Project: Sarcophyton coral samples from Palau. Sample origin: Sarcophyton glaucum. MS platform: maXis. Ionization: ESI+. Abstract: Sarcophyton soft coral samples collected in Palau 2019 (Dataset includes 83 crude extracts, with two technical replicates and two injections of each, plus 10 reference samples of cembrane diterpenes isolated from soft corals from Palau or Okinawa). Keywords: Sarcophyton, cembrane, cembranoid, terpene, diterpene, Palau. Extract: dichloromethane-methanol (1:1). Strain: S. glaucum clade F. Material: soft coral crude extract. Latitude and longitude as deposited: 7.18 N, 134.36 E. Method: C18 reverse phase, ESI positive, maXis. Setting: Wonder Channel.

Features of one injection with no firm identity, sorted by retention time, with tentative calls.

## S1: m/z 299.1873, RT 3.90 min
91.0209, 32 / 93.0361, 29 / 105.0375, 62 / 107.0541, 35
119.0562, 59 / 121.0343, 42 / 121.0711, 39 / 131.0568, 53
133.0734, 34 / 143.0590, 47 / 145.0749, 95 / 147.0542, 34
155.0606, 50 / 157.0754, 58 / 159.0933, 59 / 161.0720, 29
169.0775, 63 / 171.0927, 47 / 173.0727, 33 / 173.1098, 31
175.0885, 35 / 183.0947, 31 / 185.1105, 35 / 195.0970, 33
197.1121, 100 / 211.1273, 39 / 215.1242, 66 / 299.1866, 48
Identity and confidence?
Small ions: 155.0606 C10H7N2+. No formula scored well. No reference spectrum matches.

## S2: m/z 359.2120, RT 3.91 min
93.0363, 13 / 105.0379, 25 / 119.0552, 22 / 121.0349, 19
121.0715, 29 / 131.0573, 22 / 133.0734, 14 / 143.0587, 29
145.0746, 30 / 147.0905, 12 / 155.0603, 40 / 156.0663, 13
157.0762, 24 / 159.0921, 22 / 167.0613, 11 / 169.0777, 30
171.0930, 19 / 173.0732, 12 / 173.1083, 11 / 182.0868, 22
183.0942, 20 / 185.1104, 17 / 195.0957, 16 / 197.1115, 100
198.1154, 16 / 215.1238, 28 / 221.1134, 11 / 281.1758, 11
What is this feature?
Small ions: 159.0921 C10H11N2+, 157.0762 C10H9N2+. Often a marker: 159.0921 (tryptophan immonium); isomers are possible. No formula scored well. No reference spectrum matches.

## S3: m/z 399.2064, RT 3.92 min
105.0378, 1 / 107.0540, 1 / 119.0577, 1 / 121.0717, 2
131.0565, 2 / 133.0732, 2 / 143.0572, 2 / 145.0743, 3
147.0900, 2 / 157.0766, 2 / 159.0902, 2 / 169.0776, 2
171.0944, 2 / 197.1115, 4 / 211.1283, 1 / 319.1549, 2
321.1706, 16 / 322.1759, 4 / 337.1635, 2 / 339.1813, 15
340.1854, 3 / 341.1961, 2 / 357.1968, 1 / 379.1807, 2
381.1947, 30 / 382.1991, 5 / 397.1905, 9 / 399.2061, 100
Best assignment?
Losses from the precursor: H2O to 381.1947. Small ions: 157.0766 C10H9N2+. No formula scored well. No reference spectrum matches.

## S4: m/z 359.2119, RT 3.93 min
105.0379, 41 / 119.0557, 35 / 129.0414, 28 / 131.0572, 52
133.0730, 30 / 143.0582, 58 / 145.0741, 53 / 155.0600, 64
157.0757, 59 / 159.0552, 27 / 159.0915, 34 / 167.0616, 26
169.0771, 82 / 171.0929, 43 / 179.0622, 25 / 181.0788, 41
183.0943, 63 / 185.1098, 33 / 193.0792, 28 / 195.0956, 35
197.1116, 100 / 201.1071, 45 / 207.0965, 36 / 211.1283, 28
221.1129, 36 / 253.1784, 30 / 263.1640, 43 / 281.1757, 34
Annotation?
Small ions: 159.0915 C10H11N2+, 157.0757 C10H9N2+. Often a marker: 159.0915 (tryptophan immonium); isomers are possible. No formula scored well. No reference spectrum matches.

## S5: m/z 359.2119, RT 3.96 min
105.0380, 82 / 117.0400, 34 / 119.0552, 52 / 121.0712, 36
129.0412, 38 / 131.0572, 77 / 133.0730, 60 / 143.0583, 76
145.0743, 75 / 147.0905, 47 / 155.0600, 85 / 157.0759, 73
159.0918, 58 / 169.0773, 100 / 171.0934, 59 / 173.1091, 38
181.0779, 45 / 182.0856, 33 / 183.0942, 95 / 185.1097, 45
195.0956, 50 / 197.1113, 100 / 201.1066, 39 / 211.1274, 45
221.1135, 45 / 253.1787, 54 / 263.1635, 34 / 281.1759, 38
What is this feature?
Small ions: 159.0918 C10H11N2+, 157.0759 C10H9N2+. Often a marker: 159.0918 (tryptophan immonium); isomers are possible. No formula scored well. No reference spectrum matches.

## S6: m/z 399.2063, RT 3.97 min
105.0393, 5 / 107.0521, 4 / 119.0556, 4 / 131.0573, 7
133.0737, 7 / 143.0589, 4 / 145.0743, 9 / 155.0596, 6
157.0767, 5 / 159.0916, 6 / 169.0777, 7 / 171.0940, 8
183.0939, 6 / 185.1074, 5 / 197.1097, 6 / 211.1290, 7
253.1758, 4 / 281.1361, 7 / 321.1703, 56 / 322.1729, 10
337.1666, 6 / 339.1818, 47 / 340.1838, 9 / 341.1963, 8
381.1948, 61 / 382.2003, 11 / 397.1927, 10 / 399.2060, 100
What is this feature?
Losses from the precursor: H2O to 381.1948. Small ions: 159.0916 C10H11N2+. No formula scored well. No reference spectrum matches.

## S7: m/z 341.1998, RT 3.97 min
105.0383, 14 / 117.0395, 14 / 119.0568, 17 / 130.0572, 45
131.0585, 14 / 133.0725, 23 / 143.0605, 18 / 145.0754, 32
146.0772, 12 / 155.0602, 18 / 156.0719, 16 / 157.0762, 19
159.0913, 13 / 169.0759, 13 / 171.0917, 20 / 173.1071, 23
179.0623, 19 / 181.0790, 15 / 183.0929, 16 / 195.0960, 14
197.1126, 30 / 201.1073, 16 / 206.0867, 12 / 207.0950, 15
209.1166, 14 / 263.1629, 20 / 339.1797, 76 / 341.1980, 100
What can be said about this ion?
Small ions: 173.1071 C11H13N2+, 171.0917 C11H11N2+, 159.0913 C10H11N2+, 157.0762 C10H9N2+, 143.0605 C9H7N2+. Often a marker: 159.0913 (tryptophan immonium); isomers are possible. No formula scored well. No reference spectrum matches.

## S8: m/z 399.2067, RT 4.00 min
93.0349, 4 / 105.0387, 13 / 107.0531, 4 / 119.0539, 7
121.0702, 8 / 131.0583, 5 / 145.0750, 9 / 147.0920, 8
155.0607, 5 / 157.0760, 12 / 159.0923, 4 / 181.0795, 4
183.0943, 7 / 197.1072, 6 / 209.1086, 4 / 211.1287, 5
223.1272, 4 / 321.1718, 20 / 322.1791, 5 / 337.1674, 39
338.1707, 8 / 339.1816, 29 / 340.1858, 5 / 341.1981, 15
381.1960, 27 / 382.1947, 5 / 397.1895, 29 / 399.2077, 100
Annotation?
Losses from the precursor: H2O to 381.1960. Small ions: 157.0760 C10H9N2+, 155.0607 C10H7N2+. No formula scored well. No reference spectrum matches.
